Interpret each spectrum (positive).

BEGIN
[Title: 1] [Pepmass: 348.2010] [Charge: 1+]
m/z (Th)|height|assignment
185.0806|8|C9H13O4+
169.0868|100|C9H13O3+
136.0622|73|
133.1010|6|C10H13+
127.0757|8|C7H11O2+
109.0656|20|C7H9O+
101.0602|20|C5H9O2+
89.9357|6|
88.0762|24|
86.0969|11|
END
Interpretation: Ion formula probably C16H30NO7+. This spectrum alone may not be enough to confirm it. Retention time: 7.0 min. CE 30.

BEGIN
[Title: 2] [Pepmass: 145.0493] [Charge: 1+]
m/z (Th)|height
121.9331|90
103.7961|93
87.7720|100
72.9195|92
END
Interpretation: Ion formula probably C6H9O4+. A better scan would help confirm this. Much of the strong signal is not assigned to this ion. Retention time: 7.0 min. CE 30.

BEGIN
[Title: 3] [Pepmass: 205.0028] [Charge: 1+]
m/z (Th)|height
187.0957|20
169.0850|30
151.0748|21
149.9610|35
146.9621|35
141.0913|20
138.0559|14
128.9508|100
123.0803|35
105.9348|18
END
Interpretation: Reads as iron adduct ion (FeC5H11NO4+). Retention time: 7.0 min. CE 30.

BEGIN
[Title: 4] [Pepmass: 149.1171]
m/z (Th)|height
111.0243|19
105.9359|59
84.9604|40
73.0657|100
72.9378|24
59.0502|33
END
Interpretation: Likely formula C7H16O3 ([M+H]+, ion C7H17O3+). Retention time: 7.0 min. CE 30.

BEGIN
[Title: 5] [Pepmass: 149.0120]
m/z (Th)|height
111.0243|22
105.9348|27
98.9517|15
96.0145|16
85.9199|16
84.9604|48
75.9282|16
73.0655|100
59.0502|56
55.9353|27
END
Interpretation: Reads as inorganic or metal-containing ion. A better scan would help confirm this. The spectrum may be mixed. Retention time: 7.0 min. CE 30.

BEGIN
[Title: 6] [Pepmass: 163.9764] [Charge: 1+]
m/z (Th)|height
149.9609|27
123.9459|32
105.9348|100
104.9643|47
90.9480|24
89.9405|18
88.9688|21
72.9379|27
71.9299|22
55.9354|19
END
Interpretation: Reads as inorganic or metal-containing ion. Retention time: 7.0 min. CE 30.

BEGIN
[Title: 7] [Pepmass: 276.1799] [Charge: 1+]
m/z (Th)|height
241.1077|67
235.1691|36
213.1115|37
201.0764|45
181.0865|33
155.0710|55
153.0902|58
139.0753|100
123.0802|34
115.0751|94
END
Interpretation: Ion formula probably C13H26NO5+. Retention time: 7.0 min. CE 30.

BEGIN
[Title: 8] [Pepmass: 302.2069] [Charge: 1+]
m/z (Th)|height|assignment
189.1239|31|C8H17N2O3+
185.1281|25|
158.1382|3|
157.1334|49|C8H17N2O+
143.1184|4|C7H15N2O+
118.0869|11|C5H12NO2+
87.1004|3|
86.0969|100|C5H12N+
72.0816|5|C4H10N+
69.0707|3|
END
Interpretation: Tentatively Ala-Ile-Val, CCC(C)C(NC(=O)C(C)N)C(=O)NC(C(=O)O)C(C)C or a related isomer (C14H27N3O4, [M+H]+). Retention time: 7.0 min. CE 30.
Structure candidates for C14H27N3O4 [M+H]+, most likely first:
Ala-Ile-Val, CCC(C)C(NC(=O)C(C)N)C(=O)NC(C(=O)O)C(C)C (57%)
Ala-Leu-Val, CC(C)CC(NC(=O)C(C)N)C(=O)NC(C(=O)O)C(C)C (6%)
not listed (37%)

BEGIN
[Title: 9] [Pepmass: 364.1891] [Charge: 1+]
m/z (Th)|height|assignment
251.1055|67|
215.1382|23|
187.1440|81|C9H19N2O2+
169.1347|12|C9H17N2O+
152.1067|18|C9H14NO+
150.0582|43|C5H12NO2S+
142.1220|33|
104.0532|12|C4H10NS+
86.0969|100|C5H12N+
74.0607|20|C3H8NO+
END
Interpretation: Tentatively Thr-Ile-Met, CCC(C)C(NC(=O)C(N)C(C)O)C(=O)NC(CCSC)C(=O)O or a related isomer (C15H29N3O5S, [M+H]+). Likely class: Polypeptides. Retention time: 7.1 min. CE 30.

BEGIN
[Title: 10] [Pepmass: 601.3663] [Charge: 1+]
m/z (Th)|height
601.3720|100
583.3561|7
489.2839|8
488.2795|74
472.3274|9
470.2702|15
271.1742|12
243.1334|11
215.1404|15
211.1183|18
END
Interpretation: Precursor loses C5H7NO3 to 472.3274. Formula: undetermined. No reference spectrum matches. Retention time: 7.1 min. CE 30.

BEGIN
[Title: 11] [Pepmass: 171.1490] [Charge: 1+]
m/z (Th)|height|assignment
171.1491|100|C9H19N2O+ (precursor)
158.0172|1|
125.0963|2|C8H13O+
111.0808|3|C7H11O+
93.0579|1|
92.0501|2|
89.0715|42|C3H9N2O+
83.0860|4|C6H11+
73.0407|2|C2H5N2O+
72.0451|16|C3H6NO+
END
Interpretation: [M+H]+ of C9H18N2O; best candidate, uncertain: 3-Cyclohexyl-1,1-dimethylurea, CN(C)C(=O)NC1CCCCC1. Retention time: 7.1 min. CE 30.
Structure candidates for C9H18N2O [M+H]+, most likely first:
3-Cyclohexyl-1,1-dimethylurea, CN(C)C(=O)NC1CCCCC1 (65%)
not listed (35%)

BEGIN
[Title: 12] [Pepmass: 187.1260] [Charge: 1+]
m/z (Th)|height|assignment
187.1272|97|C9H19N2S+ (precursor)
172.9928|9|
151.0750|9|
141.0911|8|
123.0803|26|
109.0655|11|
88.0222|100|C3H6NS+
86.0971|19|C5H12N+
83.0862|15|C6H11+
81.0706|8|C6H9+
END
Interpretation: Ion formula probably C9H19N2S+. A better scan would help confirm this. Retention time: 7.1 min. CE 30.
Structure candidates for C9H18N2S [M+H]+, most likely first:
3-cyclohexyl-1,1-dimethylthiourea, CN(C)C(=S)NC1CCCCC1 (28%)
not listed (72%)

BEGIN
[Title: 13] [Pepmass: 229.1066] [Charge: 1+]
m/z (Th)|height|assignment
193.0851|70|
183.1025|51|C10H15O3+
169.0865|77|C9H13O3+
165.0902|72|
155.0710|59|C8H11O3+
151.0765|75|C9H11O2+
137.0598|42|C8H9O2+
126.0373|62|
123.0815|74|C8H11O+
109.0656|100|C7H9O+
END
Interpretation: Likely formula C11H16O5 ([M+H]+, ion C11H17O5+). Retention time: 7.1 min. CE 30.

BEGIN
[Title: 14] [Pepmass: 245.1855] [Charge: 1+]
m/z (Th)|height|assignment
245.1832|2|
199.1807|1|
169.0867|1|
132.1016|4|C6H14NO2+
87.1004|2|
86.0969|100|C5H12N+
END
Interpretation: Tentatively H-Leu-Ile-OH, CCC(C)C(NC(=O)C(N)CC(C)C)C(=O)O or a related isomer (C12H24N2O3, [M+H]+). Likely class: Carboxylic acids and derivatives. Retention time: 7.1 min. CE 30.
Structure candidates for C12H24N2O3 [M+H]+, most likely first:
Isoleucylisoleucine, CCC(C)C(N)C(=O)NC(C(=O)O)C(C)CC (6%)
Leucylleucine, CC(C)CC(N)C(=O)NC(CC(C)C)C(=O)O (5%)
H-Leu-Ile-OH, CCC(C)C(NC(=O)C(N)CC(C)C)C(=O)O (5%)
H-Ile-Leu-OH, CCC(C)C(N)C(=O)NC(CC(C)C)C(=O)O (4%)
not listed (80%)

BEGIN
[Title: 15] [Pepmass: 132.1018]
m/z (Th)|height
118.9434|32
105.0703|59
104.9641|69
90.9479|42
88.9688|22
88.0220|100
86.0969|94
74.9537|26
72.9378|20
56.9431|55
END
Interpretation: Ion formula C6H14NO2+; adduct and structure open. May be an in-source fragment. Much of the strong signal is not assigned to this ion. Retention time: 7.1 min. CE 30.

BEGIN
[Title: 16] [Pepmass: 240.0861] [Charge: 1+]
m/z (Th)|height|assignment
166.0502|39|C8H8NO3+
163.0753|27|C10H11O2+
148.0393|100|C8H6NO2+
138.0559|18|C7H8NO2+
120.0449|17|C7H6NO+
105.0337|19|C7H5O+
93.0552|47|C3H9O3+
89.0604|18|C4H9O2+
75.0449|46|C3H7O2+
57.0346|47|C3H5O+
END
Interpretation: Likely formula C11H13NO5 ([M+H]+, ion C11H14NO5+). Retention time: 7.1 min. CE 30.

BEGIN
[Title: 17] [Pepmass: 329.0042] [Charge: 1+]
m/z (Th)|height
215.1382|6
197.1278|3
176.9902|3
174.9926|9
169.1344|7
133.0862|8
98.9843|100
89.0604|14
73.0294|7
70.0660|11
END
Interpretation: By mass alone: 89.0604 C4H9O2+. Formula candidates: C6H11N4O8P2+ (45% of fragment height). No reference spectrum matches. Retention time: 7.2 min. CE 30.

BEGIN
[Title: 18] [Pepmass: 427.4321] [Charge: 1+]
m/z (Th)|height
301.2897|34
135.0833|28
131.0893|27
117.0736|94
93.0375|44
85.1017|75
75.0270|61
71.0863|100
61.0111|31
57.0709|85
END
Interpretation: By mass alone: 85.1017 C6H13+, 71.0863 C5H11+. Formula: undetermined. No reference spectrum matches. Retention time: 7.2 min. CE 30.

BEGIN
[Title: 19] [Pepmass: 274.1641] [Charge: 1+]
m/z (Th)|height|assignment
239.1280|50|C13H19O4+
221.1171|49|C13H17O3+
193.0880|27|
181.0865|27|C10H13O3+
169.0868|100|C9H13O3+
129.0550|71|C6H9O3+
116.0709|54|
111.0443|33|C6H7O2+
109.0656|39|C7H9O+
101.0602|48|C5H9O2+
END
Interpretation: Ion formula probably C13H24NO5+. Retention time: 7.2 min. CE 30.

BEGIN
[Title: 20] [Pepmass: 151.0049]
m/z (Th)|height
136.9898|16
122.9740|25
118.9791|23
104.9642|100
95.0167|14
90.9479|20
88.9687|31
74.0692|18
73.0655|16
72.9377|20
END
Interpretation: Reads as inorganic or metal-containing ion. Retention time: 7.2 min. CE 30.

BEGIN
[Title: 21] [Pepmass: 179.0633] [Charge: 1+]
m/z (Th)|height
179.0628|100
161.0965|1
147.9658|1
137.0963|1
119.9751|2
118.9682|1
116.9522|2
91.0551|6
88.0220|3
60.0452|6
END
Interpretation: Reads as inorganic or metal-containing ion. A better scan would help confirm this. Retention time: 7.2 min. CE 30.

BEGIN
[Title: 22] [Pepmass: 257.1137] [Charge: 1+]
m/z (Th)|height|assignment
257.1139|100|C11H17N2O5+ (precursor)
239.1525|1|
221.0797|1|
179.0696|1|
165.0906|1|C10H13O2+
162.0999|1|
123.0802|2|C8H11O+
113.0599|6|C6H9O2+
111.0443|2|C6H7O2+
95.0862|2|C7H11+
END
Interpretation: Ion formula probably C11H17N2O5+. Another ion of the same compound would help confirm this. Retention time: 7.2 min. CE 30.

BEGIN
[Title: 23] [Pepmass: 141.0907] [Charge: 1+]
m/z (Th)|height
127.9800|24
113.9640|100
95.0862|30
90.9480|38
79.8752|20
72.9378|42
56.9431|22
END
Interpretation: Likely formula C8H12O2 ([M+H]+, ion C8H13O2+). Much of the strong signal is not assigned to this ion. Retention time: 7.2 min. CE 30.

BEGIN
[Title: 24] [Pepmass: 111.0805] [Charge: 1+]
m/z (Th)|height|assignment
111.0807|100|C7H11O+ (precursor)
93.0707|28|C7H9+
83.0861|20|C6H11+
69.0706|12|C5H9+
55.0551|35|C4H7+
END
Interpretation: Likely formula C7H10O ([M+H]+, ion C7H11O+). Retention time: 7.2 min. CE 30.
Structure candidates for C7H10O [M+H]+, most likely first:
2-methylhexa-2,4-dienal, CC=CC=C(C)C=O (6%)
3-cyclohexene-1-carboxaldehyde, O=CC1CC=CCC1 (6%)
hepta-3,5-dienal, CC=CC=CCC=O (3%)
not listed (85%)

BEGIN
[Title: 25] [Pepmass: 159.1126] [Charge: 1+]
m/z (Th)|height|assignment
159.1136|26|C7H15N2O2+ (precursor)
114.0553|48|C5H8NO2+
113.0602|3|
95.0862|2|
84.9603|2|
81.0706|1|
73.0484|1|
72.9378|2|
72.0451|100|C3H6NO+
70.0295|4|
END
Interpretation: [M+H]+ of C7H14N2O2; best candidate, uncertain: N,N-dimethylmorpholine-4-carboxamide, CN(C)C(=O)N1CCOCC1. Likely class: Oxazinanes. Retention time: 7.2 min. CE 30.
Structure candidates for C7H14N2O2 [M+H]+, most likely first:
N,N-dimethylmorpholine-4-carboxamide, CN(C)C(=O)N1CCOCC1 (63%)
not listed (37%)

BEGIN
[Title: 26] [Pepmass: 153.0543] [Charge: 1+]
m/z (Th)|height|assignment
153.0541|79|C8H9O3+ (precursor)
135.0802|10|
125.0604|100|C7H9O2+
124.0757|12|
111.0442|51|C6H7O2+
107.0855|15|
106.9640|13|
93.0339|53|C6H5O+
88.9536|28|
84.9603|94|
END
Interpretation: Tentatively Vanillin, COc1cc(C=O)ccc1O or a related isomer (C8H8O3, [M+H]+). Retention time: 7.2 min. CE 30.
Structure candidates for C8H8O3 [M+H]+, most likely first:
Vanillin, COc1cc(C=O)ccc1O (20%)
not listed (80%)

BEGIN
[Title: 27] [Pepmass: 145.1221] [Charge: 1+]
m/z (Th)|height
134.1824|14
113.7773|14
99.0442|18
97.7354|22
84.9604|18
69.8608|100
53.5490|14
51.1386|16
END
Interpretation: Ion formula C8H17O2+; adduct and structure open. A better scan would help confirm this. Much of the strong signal is not assigned to this ion. Retention time: 7.3 min. CE 30.

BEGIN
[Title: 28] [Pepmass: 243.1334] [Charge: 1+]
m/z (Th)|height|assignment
243.1335|11|C11H19N2O4+ (precursor)
197.1278|66|
179.1063|10|
141.0658|7|C6H9N2O2+
132.1016|87|C6H14NO2+
129.0661|8|C5H9N2O2+
123.0803|10|C8H11O+
97.0652|12|C6H9O+
86.0969|100|C5H12N+
84.0453|64|C4H6NO+
END
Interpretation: Likely formula C11H18N2O4 ([M+H]+, ion C11H19N2O4+). Retention time: 7.3 min. CE 30.
Structure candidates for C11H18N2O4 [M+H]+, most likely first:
Pyroglutamylleucine, CC(C)CC(NC(=O)C1CCC(=O)N1)C(=O)O (13%)
CC(C)CC1NC(=O)C(CCC(=O)O)NC1=O (3%)
not listed (84%)

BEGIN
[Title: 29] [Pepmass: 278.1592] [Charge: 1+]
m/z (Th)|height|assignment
235.1691|5|
169.0869|5|C9H13O3+
149.0231|6|C8H5O3+
132.1017|5|
125.0594|8|C7H9O2+
120.0811|100|
117.0544|5|C5H9O3+
115.0752|26|C6H11O2+
97.0653|19|C6H9O+
86.0969|7|
END
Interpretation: Ion formula C12H24NO6+; adduct and structure open. A better scan would help confirm this. Retention time: 7.3 min. CE 30.

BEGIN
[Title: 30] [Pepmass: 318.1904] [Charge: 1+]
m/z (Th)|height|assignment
265.1083|5|
237.1137|5|C13H17O4+
205.0978|38|
188.0699|44|
169.0869|7|C9H13O3+
115.0752|8|C6H11O2+
97.0653|6|C6H9O+
88.0770|5|C4H10NO+
86.0969|100|C5H12N+
70.9364|11|
END
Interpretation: Ion formula probably C15H28NO6+. A better scan would help confirm this. Retention time: 7.3 min. CE 30.

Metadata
Organism or sample type: Homo sapiens
MS platform: Agilent 6545 QTOF
This injection: extract: 80% methanol; material: breast cancer cells; genotype: KDM2B knockdown (shKDM2B); strain: MDA-MB-231; chromatography: Reversed phase; Agilent InfityLab Poroshell 120 SB-C18 (100 x 2.1mm, 2.7um)
Study: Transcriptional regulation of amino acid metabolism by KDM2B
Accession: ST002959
